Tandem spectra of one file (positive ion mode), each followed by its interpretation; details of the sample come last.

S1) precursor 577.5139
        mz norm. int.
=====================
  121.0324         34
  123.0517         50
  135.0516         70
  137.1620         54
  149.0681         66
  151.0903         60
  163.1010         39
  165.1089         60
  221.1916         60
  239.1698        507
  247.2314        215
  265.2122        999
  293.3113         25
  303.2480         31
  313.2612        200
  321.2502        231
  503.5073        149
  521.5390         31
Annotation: The ion is C37H69O4+. A better scan would help confirm this. Retention time: 4130 s.

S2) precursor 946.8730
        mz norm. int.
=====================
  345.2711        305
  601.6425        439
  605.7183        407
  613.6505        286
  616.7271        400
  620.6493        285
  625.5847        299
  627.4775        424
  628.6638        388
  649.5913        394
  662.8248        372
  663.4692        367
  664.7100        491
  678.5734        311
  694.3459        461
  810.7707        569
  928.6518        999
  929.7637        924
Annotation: Tentative composition C60H116NO6+. Retention time: 4137 s.

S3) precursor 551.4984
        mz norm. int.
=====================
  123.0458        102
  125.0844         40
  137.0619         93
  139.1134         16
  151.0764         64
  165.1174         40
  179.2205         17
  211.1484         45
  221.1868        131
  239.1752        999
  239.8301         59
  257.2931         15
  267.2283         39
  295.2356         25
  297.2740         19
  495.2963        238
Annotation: The ion is C35H67O4+. A better scan would help confirm this. Retention time: 4146 s.

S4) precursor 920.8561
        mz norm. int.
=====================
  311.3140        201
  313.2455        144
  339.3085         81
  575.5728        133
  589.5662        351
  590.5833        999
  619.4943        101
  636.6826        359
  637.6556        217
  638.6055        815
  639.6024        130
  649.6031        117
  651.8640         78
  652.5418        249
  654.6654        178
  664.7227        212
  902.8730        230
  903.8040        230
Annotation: The ion is C58H114NO6+. Retention time: 4150 s.

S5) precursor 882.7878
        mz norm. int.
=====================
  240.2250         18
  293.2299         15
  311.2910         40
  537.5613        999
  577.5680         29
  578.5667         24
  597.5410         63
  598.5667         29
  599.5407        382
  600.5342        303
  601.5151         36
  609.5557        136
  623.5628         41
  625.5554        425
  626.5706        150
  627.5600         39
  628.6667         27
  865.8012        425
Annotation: Tentative composition C57H104NO5+. A better scan would help confirm this. Retention time: 4152 s.

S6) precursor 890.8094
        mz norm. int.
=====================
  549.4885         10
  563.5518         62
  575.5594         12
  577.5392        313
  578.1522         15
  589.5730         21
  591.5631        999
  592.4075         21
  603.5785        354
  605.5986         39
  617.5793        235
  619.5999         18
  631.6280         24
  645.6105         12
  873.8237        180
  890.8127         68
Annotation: Tentative composition C56H108NO6+. Retention time: 4160 s.

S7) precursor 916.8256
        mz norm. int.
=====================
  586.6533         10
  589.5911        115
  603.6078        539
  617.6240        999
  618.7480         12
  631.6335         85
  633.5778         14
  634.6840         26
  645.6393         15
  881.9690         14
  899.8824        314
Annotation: The ion is C58H110NO6+. A better scan would help confirm this. Retention time: 4161 s.

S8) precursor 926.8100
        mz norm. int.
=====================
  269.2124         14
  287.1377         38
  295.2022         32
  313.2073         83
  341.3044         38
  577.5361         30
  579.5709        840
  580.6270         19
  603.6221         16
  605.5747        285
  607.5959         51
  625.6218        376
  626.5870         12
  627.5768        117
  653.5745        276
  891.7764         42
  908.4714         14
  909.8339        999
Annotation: Tentative composition C59H108NO6+. Retention time: 4163 s.

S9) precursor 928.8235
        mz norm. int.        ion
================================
  271.2032         15
  289.2122         45
  341.3173         13
  345.2857         14
  577.6066         59
  601.5506         31
  603.5861         43
  605.5864        377 C43H75N+•
  606.6690         10
  627.5920        499 C42H77NO2+•
  629.5676        504 C38H77O6+
  630.3118         18
  631.5984         43 C42H79O3+
  655.6005         69
  893.8388        134
  911.8417        999
  913.0116         14
  928.8315         22 precursor
Annotation: The ion is C59H110NO6+. A better scan would help confirm this. (p = 0.98). Retention time: 4166 s.

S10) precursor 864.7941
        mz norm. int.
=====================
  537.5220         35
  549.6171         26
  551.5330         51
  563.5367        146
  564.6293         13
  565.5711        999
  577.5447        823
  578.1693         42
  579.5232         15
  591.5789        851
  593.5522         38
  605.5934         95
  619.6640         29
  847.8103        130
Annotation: Tentative composition C54H106NO6+. Retention time: 4169 s.

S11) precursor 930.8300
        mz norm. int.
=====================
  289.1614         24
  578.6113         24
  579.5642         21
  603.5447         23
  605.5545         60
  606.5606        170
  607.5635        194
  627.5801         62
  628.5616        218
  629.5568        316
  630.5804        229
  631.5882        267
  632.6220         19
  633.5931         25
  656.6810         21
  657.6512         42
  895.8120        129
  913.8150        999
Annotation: Tentative composition C59H110NO6+. The selected precursor is its M+2 isotope peak. Retention time: 4170 s.

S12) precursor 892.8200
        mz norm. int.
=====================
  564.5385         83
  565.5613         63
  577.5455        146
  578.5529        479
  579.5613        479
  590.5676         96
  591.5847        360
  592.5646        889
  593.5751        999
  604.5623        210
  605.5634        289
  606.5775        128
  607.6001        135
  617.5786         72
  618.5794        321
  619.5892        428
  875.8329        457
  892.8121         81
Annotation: Tentative composition C56H110NO6+. A better scan would help confirm this. Retention time: 4172 s.

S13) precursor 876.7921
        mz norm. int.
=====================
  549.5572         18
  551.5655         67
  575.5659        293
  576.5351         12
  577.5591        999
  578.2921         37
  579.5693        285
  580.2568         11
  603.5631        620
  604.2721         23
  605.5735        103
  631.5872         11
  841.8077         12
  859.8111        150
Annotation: The ion is C55H106NO6+. A better scan would help confirm this. Retention time: 4180 s.

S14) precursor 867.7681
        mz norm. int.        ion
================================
   95.0849         64   C7H11+
  131.0844         65  C10H11+
  145.0999         62  C11H13+
  159.1155         65  C12H15+
  173.1310         57  C13H17+
  187.1467         71  C14H19+
  201.1620        230  C15H21+
  213.1622         51  C16H21+
  215.1776        171  C16H23+
  285.2559         46  C21H33+
  289.2504         42 C20H33O+
  295.2395        195  C22H31+
  313.2496        999 C22H33O+
  369.2758         90 C25H37O2+
  537.5204        191 C35H69O3+
  611.5351         74 C41H71O3+
  625.5129         53 C41H69O4+
  867.7710        189 precursor
Annotation: Tentative composition C57H103O5+. A better scan would help confirm this. (p = 0.71). Retention time: 4180 s.

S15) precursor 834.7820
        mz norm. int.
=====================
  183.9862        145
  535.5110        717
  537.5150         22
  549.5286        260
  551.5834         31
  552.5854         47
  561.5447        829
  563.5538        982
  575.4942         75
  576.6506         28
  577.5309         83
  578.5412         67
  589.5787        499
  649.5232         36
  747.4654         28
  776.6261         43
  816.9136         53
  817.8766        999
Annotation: Tentative composition C53H104NO5+. Retention time: 4182 s.

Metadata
Organism: Homo sapiens
Acquired on: LTQ Orbitrap Velos
Preparation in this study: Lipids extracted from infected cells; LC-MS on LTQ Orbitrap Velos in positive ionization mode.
Treatment: icSARS-CoV delta ORF6 mutant infection
Time: 48 h post-infection
Strain: 2B4
Method: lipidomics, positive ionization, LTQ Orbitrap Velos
Dose: MOI 5
Material: cells
Dataset: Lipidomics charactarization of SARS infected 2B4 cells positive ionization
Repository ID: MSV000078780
